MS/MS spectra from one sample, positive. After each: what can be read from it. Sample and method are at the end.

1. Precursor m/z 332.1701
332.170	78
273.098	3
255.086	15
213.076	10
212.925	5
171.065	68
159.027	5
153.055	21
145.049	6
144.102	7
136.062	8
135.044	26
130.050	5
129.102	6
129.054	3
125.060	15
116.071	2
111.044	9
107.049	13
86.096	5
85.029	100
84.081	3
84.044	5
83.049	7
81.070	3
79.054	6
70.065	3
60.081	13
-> A weak lead: CAR 8:2;O3, C15H25NO7, [M+H]+. Retention 25 s.
Annotated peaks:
60.081 C3H10N+
79.054 C6H7+
83.049 C5H7O+
84.044 C4H6NO+
85.029 C4H5O2+
86.096 C5H12N+
107.049 C7H7O+
111.044 C6H7O2+
125.060 C7H9O2+
130.050 C5H8NO3+
135.044 C8H7O2+
144.102 C7H14NO2+
145.049 C6H9O4+
153.055 C8H9O3+
171.065 C8H11O4+
213.076 C10H13O5+
255.086 C12H15O6+
332.170 C15H26NO7+ precursor

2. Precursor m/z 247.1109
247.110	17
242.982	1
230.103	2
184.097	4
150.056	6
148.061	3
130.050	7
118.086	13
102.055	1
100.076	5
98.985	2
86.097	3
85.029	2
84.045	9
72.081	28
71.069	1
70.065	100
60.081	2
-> [M+H]+ of C10H18N2O3S; probably Prolyl-Methionine, CSCCC(NC(=O)C1CCCN1)C(=O)O or a near isomer. Class: Carboxylic acids and derivatives. Retention 26 s.
Candidates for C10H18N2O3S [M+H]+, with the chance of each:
Prolyl-Methionine, CSCCC(NC(=O)C1CCCN1)C(=O)O (0.72)
not listed (0.28)
Annotated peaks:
70.065 C4H8N+
72.081 C4H10N+
84.045 C4H6NO+
100.076 C5H10NO+
118.086 C5H12NO2+
130.050 C5H8NO3+
150.056 C8H8NO2+
184.097 C9H14NO3+
247.110 C10H19N2O3S+ precursor

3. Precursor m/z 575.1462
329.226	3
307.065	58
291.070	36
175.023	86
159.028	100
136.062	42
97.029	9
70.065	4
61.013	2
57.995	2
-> Small ions: 136.062 C5H6N5+, 97.029 C5H5O2+. Retention 26 s.

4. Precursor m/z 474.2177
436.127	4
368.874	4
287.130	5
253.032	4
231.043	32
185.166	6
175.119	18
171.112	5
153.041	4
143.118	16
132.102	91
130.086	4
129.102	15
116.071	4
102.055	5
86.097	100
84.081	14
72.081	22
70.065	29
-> Best ion formula, uncertain: C19H32N5O9+. This ion alone may not settle the call. Retention 23 s.
Annotated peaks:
70.065 C4H8N+
72.081 C4H10N+
84.081 C5H10N+
86.097 C5H12N+
102.055 C4H8NO2+
129.102 C6H13N2O+
130.086 C6H12NO2+
132.102 C6H14NO2+
143.118 C7H15N2O+
171.112 C8H15N2O2+
175.119 C6H15N4O2+
185.166 C10H21N2O+

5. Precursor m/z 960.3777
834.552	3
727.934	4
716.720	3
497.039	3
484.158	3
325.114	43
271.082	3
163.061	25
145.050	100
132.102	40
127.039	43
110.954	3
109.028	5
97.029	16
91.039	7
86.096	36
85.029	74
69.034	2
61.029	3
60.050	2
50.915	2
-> Small ions: 145.050 C6H9O4+, 132.102 C6H14NO2+, 127.039 C6H7O3+, 97.029 C5H5O2+, 91.039 C3H7O3+, 86.096 C5H12N+, 85.029 C4H5O2+. Retention 23 s.

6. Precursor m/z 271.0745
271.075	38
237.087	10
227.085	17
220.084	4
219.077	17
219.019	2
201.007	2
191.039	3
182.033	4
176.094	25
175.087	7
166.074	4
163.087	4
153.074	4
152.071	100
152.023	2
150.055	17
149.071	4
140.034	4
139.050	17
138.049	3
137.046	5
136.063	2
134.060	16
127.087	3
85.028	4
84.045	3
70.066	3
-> Best ion formula, uncertain: C11H15N2O4S+. Retention 26 s.
Candidates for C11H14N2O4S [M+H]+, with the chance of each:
Cc1ncc(CO)c(C2NC(C(=O)O)CS2)c1O (0.50)
not listed (0.50)
Annotated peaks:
134.060 C8H8NO+
139.050 C6H7N2O2+
140.034 C6H6NO3+
149.071 C8H9N2O+
150.055 C8H8NO2+
152.071 C8H10NO2+
175.087 C10H11N2O+
176.094 C10H12N2O+•
219.077 C11H11N2O3+
227.085 C10H15N2O2S+
237.087 C11H13N2O4+
271.075 C11H15N2O4S+ precursor

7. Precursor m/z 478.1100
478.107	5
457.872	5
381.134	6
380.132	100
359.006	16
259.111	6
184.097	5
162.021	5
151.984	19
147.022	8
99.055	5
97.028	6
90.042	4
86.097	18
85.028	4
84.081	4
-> Small ions: 97.028 C5H5O2+, 86.097 C5H12N+. Retention 24 s.

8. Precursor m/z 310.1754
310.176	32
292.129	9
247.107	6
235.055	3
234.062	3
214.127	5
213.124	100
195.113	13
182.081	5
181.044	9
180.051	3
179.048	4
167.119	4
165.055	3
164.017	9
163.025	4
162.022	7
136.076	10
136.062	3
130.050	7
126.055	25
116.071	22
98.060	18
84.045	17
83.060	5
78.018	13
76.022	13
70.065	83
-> [M+H]+ of C15H23N3O4; probably Pro-Pro-Pro, O=C(O)C1CCCN1C(=O)C1CCCN1C(=O)C1CCCN1 or a near isomer. Class: Polypeptides. Retention 25 s.
Candidates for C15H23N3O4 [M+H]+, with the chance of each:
Pro-Pro-Pro, O=C(O)C1CCCN1C(=O)C1CCCN1C(=O)C1CCCN1 (0.75)
not listed (0.25)
Annotated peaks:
70.065 C4H8N+
83.060 C4H7N2+
84.045 C4H6NO+
98.060 C5H8NO+
116.071 C5H10NO2+
126.055 C6H8NO2+
130.050 C5H8NO3+
136.076 C8H10NO+
167.119 C9H15N2O+
182.081 C9H12NO3+
195.113 C10H15N2O2+
213.124 C10H17N2O3+
247.107 C13H15N2O3+
310.176 C15H24N3O4+ precursor

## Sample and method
Species: Mus musculus
Mass spectrometer: Q Exactive
Run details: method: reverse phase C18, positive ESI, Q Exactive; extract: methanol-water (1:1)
Data set: ABX 3D Mouse Plates 1-16
